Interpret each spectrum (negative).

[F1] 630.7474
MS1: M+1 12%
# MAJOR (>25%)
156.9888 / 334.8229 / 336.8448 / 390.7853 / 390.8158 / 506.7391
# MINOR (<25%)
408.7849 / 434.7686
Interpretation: Reads as inorganic or metal-containing ion. A better scan would help confirm this. RT 5.4 min. Energy setting: 30.

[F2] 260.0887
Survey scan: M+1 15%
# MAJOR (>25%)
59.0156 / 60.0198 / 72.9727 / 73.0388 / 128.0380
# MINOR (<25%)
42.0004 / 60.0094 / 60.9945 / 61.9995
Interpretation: Tentative composition C9H14N3O6-. Another ion of the same compound would help confirm this. Some main peaks are unassigned, so the spectrum may be mixed. RT 5.4 min. Energy setting: 30.

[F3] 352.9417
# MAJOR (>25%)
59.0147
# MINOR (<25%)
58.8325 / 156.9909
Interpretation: Probably not a sample metabolite as such: salt cluster ion, C6H12O10PK2-. The spectrum may be mixed. RT 5.4 min. Energy setting: 30.

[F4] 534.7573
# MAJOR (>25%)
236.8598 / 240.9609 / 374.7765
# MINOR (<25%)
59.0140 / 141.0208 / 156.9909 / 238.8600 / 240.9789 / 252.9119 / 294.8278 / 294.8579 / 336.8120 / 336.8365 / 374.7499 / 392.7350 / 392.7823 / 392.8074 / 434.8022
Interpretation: Reads as inorganic or metal-containing ion. A better scan would help confirm this. RT 5.4 min. Energy setting: 30.

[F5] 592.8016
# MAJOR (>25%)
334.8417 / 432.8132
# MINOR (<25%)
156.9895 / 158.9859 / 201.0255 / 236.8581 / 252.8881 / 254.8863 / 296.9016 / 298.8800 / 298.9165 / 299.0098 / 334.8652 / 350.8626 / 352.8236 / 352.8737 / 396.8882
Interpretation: Reads as inorganic or metal-containing ion. RT 5.4 min. Energy setting: 30.

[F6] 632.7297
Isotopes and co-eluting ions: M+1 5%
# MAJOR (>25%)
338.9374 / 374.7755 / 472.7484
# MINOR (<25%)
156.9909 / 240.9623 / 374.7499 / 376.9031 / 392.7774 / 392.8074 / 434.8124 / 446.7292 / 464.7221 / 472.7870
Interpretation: Reads as inorganic or metal-containing ion. RT 5.4 min. Energy setting: 30.

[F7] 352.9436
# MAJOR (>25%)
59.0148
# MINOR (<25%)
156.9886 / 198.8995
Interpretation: Probably not a sample metabolite as such: salt cluster ion, C6H12O10PK2-. The spectrum may be mixed. RT 5.4 min. Energy setting: 30.

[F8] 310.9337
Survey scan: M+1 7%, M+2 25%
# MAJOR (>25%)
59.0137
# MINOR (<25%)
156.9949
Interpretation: Probably not a sample metabolite as such: salt cluster ion, C4H10O9PK2-. RT 5.4 min. Energy setting: 30.

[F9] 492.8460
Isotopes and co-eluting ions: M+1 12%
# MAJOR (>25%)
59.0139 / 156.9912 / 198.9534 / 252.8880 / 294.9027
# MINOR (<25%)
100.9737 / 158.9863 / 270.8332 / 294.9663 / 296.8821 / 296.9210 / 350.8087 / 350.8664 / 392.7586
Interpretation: Reads as inorganic or metal-containing ion. RT 5.4 min. Energy setting: 30.

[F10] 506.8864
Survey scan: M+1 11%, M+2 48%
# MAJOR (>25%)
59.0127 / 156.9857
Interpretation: Probably not a sample metabolite as such: salt cluster ion, C4H6O13F6P2Na3-. RT 5.4 min. Energy setting: 30.

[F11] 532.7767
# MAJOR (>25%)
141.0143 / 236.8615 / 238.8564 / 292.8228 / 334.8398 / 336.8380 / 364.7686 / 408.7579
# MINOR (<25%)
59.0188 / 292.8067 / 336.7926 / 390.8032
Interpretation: Reads as inorganic or metal-containing ion. RT 5.4 min. Energy setting: 30.

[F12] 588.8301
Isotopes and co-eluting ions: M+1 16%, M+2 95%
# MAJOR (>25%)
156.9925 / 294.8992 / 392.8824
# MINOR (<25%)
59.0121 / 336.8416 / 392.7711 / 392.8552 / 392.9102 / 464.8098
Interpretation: Probably not a sample metabolite as such: salt cluster ion, C8H7O14ClF3Na4K2-. RT 5.4 min. Energy setting: 30.

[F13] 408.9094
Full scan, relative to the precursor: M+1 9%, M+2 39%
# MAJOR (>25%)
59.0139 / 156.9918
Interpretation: Probably not a sample metabolite as such: salt cluster ion, C5H8O14SNa2K-. A better scan would help confirm this. RT 5.4 min. Energy setting: 30.

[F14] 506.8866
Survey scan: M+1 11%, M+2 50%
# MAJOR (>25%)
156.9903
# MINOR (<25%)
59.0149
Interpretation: Probably not a sample metabolite as such: salt cluster ion, C4H6O13F6P2Na3-. RT 5.4 min. Energy setting: 30.

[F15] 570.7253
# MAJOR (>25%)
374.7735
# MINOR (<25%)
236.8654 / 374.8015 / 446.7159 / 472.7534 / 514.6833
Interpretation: Reads as inorganic or metal-containing ion. RT 5.4 min. Energy setting: 30.

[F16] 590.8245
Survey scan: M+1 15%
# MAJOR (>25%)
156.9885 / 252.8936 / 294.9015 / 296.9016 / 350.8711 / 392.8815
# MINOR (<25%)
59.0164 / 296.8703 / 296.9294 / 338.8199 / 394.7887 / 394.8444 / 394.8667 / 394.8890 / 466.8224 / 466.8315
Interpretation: Reads as inorganic or metal-containing ion. RT 5.4 min. Energy setting: 30.

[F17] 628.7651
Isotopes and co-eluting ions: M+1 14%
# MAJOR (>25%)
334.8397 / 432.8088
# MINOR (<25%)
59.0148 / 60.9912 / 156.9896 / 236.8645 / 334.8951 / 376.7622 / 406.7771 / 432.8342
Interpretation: Reads as inorganic or metal-containing ion. RT 5.4 min. Energy setting: 30.

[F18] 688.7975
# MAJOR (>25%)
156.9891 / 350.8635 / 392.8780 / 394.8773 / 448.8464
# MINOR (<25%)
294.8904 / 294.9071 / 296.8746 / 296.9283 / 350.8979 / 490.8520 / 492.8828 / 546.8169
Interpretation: Reads as inorganic or metal-containing ion. RT 5.4 min. Energy setting: 30.

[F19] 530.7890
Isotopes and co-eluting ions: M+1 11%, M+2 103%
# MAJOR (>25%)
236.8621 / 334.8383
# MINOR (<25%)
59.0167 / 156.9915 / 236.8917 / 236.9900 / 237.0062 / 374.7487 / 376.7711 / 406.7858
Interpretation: Reads as inorganic or metal-containing ion. RT 5.5 min. Energy setting: 30.

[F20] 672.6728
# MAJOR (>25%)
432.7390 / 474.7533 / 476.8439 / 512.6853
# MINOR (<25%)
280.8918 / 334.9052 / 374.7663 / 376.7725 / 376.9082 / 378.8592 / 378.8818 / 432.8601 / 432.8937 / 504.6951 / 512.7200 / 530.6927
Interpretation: Reads as inorganic or metal-containing ion. A better scan would help confirm this. RT 5.5 min. Energy setting: 30.

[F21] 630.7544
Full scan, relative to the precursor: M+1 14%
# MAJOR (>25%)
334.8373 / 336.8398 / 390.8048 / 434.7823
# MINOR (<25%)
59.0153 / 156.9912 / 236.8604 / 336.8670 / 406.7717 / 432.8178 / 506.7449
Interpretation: Reads as inorganic or metal-containing ion. RT 5.5 min. Energy setting: 30.

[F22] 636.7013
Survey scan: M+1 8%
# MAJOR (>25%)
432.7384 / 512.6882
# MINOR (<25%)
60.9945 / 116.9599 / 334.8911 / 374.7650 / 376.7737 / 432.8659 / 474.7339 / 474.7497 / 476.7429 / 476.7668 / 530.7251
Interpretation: Reads as inorganic or metal-containing ion. RT 5.5 min. Energy setting: 30.

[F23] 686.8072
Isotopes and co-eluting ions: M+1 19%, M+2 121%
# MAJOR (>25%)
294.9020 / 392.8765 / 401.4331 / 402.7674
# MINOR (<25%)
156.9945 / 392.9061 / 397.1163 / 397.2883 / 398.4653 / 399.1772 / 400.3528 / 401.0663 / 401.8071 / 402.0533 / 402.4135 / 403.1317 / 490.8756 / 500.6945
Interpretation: Reads as inorganic or metal-containing ion. A better scan would help confirm this. RT 5.5 min. Energy setting: 30.

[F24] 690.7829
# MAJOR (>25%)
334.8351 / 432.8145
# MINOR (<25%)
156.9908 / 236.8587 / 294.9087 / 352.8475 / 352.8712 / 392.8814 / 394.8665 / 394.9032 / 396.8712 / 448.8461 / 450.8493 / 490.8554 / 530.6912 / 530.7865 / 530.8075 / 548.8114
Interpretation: Reads as inorganic or metal-containing ion. RT 5.5 min. Energy setting: 30.

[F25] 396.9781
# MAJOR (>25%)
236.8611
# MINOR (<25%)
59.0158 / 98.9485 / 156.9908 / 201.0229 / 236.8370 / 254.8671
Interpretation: Reads as inorganic or metal-containing ion. The spectrum may be mixed. RT 5.5 min. Energy setting: 30.

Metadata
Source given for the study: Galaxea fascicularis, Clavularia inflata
MS platform: ABI Sciex 6600 TripleTOF
Study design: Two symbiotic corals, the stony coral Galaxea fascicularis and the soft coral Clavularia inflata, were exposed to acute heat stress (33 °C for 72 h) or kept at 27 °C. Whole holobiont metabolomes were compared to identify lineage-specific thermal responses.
Material: whole coral holobiont
Treatment: control (27 °C)
Method: HILIC, negative mode
Time: 72 h
Dataset: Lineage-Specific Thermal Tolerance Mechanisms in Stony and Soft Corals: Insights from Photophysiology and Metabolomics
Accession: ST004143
